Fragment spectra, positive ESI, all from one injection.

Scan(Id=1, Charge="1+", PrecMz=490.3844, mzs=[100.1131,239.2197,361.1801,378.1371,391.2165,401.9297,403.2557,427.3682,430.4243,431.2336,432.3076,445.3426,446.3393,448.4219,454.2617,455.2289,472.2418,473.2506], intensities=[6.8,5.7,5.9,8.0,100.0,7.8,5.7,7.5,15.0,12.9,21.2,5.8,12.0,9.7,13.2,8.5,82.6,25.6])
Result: Best ion formula, uncertain: C30H52NO4+. Much of the strong signal is not assigned to this ion. Elutes at 1881 s.

Scan(Id=2, Charge="1+", PrecMz=210.1944, mzs=[96.0805,98.0958,113.1064,136.1104,138.1267,148.1110,149.1190,150.0901,150.1265,151.1207,152.1061,153.1087,153.1374,164.1057,168.1009,192.1373,193.1684,210.1949], intensities=[4.2,28.3,11.4,2.5,52.1,7.6,11.7,13.8,2.4,2.4,4.0,11.9,100.0,8.1,3.4,6.1,17.7,34.7], annotation=["C6H10N+","C6H12N+","C6H13N2+ (loss of C6H11N)","","C9H16N+ (loss of C3H8N2)","","C10H15N+•","","","","","","C9H17N2+ (loss of C3H7N)","","","","C12H21N2+ (loss of NH3)","C12H24N3+ (precursor)"])
Result: C12H24N3+; most likely C12H23N3 as [M+H]+. No structure assigned. Confidence 0.85. Elutes at 1881 s.

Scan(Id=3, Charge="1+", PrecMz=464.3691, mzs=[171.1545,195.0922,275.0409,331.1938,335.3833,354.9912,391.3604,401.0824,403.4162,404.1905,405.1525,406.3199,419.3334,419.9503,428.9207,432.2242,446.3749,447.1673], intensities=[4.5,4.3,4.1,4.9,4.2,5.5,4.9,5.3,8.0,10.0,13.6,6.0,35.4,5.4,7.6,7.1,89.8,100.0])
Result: Best ion formula, uncertain: C28H50NO4+. This scan alone may not settle the call. Much of the strong signal is not assigned to this ion. Elutes at 1886 s.

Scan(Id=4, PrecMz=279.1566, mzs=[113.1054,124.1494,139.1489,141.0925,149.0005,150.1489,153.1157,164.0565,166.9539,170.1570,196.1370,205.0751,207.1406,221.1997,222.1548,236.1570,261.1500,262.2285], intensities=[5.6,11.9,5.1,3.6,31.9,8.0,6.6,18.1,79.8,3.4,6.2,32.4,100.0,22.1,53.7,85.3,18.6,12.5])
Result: Best ion formula, uncertain: C16H23O4+. Much of the strong signal is not assigned to this ion. Elutes at 1886 s.

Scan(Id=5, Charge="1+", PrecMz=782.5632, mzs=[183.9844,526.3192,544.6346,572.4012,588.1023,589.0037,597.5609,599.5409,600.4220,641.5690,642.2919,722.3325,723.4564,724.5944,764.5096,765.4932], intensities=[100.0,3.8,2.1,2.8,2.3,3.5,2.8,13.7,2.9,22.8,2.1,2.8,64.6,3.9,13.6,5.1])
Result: Best ion formula, uncertain: C44H81NO8P+. Much of the strong signal is not assigned to this ion. Elutes at 1896 s.

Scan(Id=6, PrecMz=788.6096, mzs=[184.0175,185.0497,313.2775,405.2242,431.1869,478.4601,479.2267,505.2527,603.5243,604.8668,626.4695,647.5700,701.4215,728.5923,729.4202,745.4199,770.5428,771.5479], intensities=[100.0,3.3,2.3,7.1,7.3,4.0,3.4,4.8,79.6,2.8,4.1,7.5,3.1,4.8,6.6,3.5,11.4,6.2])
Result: Best ion formula, uncertain: C44H87NO8P+. Elutes at 1897 s.

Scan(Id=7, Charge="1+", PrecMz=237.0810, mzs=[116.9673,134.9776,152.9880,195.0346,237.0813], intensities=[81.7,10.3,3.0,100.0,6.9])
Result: Probably not a sample metabolite as such: calcium adduct ion, CaC8H21O3S+. Confidence 0.93. Elutes at 1903 s.

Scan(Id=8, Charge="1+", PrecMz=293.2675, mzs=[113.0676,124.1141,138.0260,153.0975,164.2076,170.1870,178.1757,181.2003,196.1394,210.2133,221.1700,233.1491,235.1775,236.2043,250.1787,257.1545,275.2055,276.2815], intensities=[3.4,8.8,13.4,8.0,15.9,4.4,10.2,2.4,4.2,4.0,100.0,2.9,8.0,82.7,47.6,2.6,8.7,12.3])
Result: Composition C17H33N4+; not identified further. This scan alone may not settle the call. Much of the strong signal is not assigned to this ion. Elutes at 1908 s.

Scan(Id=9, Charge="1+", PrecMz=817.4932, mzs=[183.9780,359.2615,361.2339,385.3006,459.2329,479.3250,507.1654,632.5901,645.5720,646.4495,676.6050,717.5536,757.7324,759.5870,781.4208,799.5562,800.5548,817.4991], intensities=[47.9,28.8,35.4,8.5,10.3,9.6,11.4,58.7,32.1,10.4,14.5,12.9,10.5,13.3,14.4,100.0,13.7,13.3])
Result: Best ion formula, uncertain: C46H74O10P+. Much of the strong signal is not assigned to this ion. Elutes at 1924 s.

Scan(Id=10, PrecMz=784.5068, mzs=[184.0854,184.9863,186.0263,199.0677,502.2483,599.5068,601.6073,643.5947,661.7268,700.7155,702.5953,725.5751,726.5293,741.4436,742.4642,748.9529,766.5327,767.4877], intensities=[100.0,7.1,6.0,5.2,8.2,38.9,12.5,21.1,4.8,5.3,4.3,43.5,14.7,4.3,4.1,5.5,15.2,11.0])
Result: C42H75NO10P+; most likely C42H74NO10P as [M+H]+. No structure assigned. Class: Glycerophospholipids. Confidence 0.74. Elutes at 1930 s.

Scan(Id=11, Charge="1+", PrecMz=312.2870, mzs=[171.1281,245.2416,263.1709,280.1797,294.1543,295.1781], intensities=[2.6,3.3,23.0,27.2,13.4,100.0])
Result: Best ion formula, uncertain: C19H38NO2+. Much of the strong signal is not assigned to this ion. Elutes at 1946 s.

Scan(Id=12, Charge="1+", PrecMz=362.3023, mzs=[91.0538,93.0697,95.0850,105.0694,107.0853,109.1007,119.0850,121.1007,123.1178,131.0846,133.1002,135.1160,145.1009,147.1158,159.1158,161.1313,163.1487,175.1464], intensities=[49.7,59.6,100.0,62.8,65.5,80.0,86.5,77.5,25.7,23.9,62.4,65.5,45.1,42.4,26.1,31.1,20.9,31.2], annotation=["C7H7+","C7H9+","C7H11+","C8H9+","C8H11+","C8H13+","C9H11+","C9H13+","","C10H11+","C10H13+","C10H15+","C11H13+","C11H15+","C12H15+","C12H17+","","C13H19+"])
Result: Tentatively the lipid FA 23:5 (C23H36O2, [M+NH4]+). Confidence 0.53. Elutes at 1946 s.

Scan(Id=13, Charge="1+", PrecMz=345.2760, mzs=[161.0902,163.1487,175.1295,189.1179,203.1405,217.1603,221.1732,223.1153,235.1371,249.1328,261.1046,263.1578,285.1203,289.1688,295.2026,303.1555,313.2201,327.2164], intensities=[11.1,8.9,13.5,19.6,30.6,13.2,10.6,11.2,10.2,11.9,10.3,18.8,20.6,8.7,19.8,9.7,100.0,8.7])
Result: Composition C23H37O2+; not identified further. This scan alone may not settle the call. Much of the strong signal is not assigned to this ion. Elutes at 1950 s.

Scan(Id=14, PrecMz=311.2556, mzs=[95.0850,97.1006,99.0798,107.0848,109.1005,121.1005,123.1162,125.0952,135.1157,137.1314,147.1158,149.1314,153.1262,163.1468,243.2087,261.2194,279.2299,311.2547], intensities=[30.8,16.1,19.4,14.3,22.7,14.5,15.3,21.4,22.2,13.1,25.7,10.1,14.1,14.7,18.0,42.0,100.0,35.8], annotation=["C7H11+","C7H13+","C6H11O+","C8H11+","C8H13+","C9H13+","C9H15+","C8H13O+","C10H15+","C10H17+","C11H15+","C11H17+","C10H17O+","C12H19+","C18H27+ (loss of CH8O3)","C18H29O+ (loss of CH6O2)","C18H31O2+ (loss of CH4O)","C19H35O3+ (precursor)"])
Result: Tentatively the lipid FA 18:2;O methyl ester (C19H34O3, [M+H]+). Confidence 0.51. Elutes at 1951 s.

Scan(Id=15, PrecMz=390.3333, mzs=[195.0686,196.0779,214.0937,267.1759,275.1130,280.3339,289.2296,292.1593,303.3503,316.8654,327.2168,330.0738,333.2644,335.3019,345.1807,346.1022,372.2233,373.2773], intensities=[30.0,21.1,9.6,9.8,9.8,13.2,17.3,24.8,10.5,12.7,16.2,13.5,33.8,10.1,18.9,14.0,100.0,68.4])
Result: Composition C25H44NO2+; not identified further. This scan alone may not settle the call. Much of the strong signal is not assigned to this ion. Elutes at 1956 s.

Scan(Id=16, Charge="1+", PrecMz=263.2346, mzs=[93.0694,95.0850,107.0849,109.1006,119.0848,121.1004,123.1161,133.1004,135.1159,147.1158,149.1315,161.1314,163.1471,175.1469,189.1623,231.1730,245.2247,263.2351], intensities=[7.5,20.1,9.7,18.5,8.5,24.9,11.8,14.4,17.5,15.1,9.5,9.6,6.2,6.5,8.6,5.2,43.6,100.0], annotation=["C7H9+","C7H11+","C8H11+","C8H13+","C9H11+","C9H13+","C9H15+","C10H13+","C10H15+","C11H15+","C11H17+","C12H17+","C12H19+","C13H19+ (loss of C5H12O)","C14H21+ (loss of C4H10O)","","C18H29+ (loss of H2O)","C18H31O+ (precursor)"])
Result: Probably FA 18:2, C18H32O2, as [M+H-H2O]+. Confidence 0.72. Elutes at 1959 s.

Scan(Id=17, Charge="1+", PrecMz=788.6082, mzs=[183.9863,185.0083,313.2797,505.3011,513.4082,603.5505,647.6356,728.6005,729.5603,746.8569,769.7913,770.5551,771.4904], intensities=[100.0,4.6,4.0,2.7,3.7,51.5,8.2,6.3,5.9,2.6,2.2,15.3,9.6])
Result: Best ion formula, uncertain: C44H87NO8P+. Elutes at 1963 s.

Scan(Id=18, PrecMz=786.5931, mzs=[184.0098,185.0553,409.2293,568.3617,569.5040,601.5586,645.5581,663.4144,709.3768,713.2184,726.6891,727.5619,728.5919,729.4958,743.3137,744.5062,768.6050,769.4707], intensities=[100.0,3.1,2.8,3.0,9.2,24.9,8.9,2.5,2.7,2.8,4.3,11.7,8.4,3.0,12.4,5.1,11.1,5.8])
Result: Best ion formula, uncertain: C44H85NO8P+. Elutes at 1968 s.

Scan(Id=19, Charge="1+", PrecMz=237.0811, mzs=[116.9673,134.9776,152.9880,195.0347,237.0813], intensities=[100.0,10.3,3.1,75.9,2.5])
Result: Probably not a sample metabolite as such: calcium adduct ion, CaC8H21O3S+. Confidence 0.93. Elutes at 1971 s.

Scan(Id=20, Charge="1+", PrecMz=854.4891, mzs=[91.0536,93.0694,105.0691,107.0846,117.0690,119.0847,121.1003,131.0844,133.0998,143.0850,145.0999,159.1156,184.0719,201.1615,385.2716,651.5293,669.4733,780.3890], intensities=[10.6,10.3,8.8,7.3,10.3,13.8,7.1,16.2,8.1,6.7,10.6,7.9,100.0,7.4,13.1,11.2,13.5,8.5], annotation=["C7H7+","C7H9+","C8H9+","C8H11+","C9H9+","C9H11+","C9H13+","C10H11+","C10H13+","C11H11+","C11H13+","C12H15+","C5H15NO4P+","C15H21+","C25H37O3+","","",""])
Result: Probably PS 42:11, C48H72NO10P, as [M+H]+. Confidence 0.79. Elutes at 1974 s.

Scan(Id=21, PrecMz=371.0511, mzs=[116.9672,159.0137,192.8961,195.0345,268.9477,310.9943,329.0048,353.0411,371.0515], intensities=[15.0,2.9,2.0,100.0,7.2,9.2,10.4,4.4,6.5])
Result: Likely metal adduct ion. Confidence 0.78. Elutes at 1976 s.

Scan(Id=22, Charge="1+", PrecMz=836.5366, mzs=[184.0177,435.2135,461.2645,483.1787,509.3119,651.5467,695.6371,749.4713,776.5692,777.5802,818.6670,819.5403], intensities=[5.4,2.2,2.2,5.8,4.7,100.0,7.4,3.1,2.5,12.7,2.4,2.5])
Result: C46H79NO10P+; most likely C46H78NO10P as [M+H]+. No structure assigned. Class: Glycerophospholipids. This scan alone may not settle the call. Confidence 0.82. Elutes at 1979 s.

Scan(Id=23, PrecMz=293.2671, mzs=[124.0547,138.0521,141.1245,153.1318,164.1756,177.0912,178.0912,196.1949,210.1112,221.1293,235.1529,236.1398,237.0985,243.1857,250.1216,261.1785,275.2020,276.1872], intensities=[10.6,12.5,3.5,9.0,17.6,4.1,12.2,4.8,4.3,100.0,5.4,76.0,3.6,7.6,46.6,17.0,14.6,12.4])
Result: Composition C17H33N4+; not identified further. This scan alone may not settle the call. Much of the strong signal is not assigned to this ion. Elutes at 1981 s.

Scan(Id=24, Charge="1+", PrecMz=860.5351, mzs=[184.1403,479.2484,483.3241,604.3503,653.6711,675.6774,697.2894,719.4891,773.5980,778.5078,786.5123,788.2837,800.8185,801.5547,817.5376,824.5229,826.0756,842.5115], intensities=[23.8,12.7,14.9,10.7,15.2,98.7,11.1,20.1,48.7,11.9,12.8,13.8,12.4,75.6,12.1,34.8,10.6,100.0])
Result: Best ion formula, uncertain: C48H79NO10P+. Another ion of the same compound would help confirm this. Elutes at 1985 s.

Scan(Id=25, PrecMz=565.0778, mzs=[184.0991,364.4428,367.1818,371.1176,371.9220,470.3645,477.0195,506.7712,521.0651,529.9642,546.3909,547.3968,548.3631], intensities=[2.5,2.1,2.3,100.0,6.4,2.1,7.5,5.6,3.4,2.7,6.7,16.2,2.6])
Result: Best ion formula, uncertain: C16H27N2O16P2+. Confidence 0.66. Elutes at 1990 s.
Ranked candidates for C16H26N2O16P2 [M+H]+: dTDP-D-glucose, Cc1cn(C2CC(O)C(COP(=O)(O)OP(=O)(O)OC3OC(CO)C(O)C(O)C3O)O2)c(=O)[nH]c1=O: 0.30 | none of these: 0.70

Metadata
Sample origin: Mus musculus
Material: lung
Strain: C57BL/6J
Method: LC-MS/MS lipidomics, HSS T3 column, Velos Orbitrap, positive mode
Data set: Lipidomics reveals dramatic lipid compositional changes in the maturing postnatal lung
Tags: lipidomics, metabolomics, lung, development, proteomics
Repository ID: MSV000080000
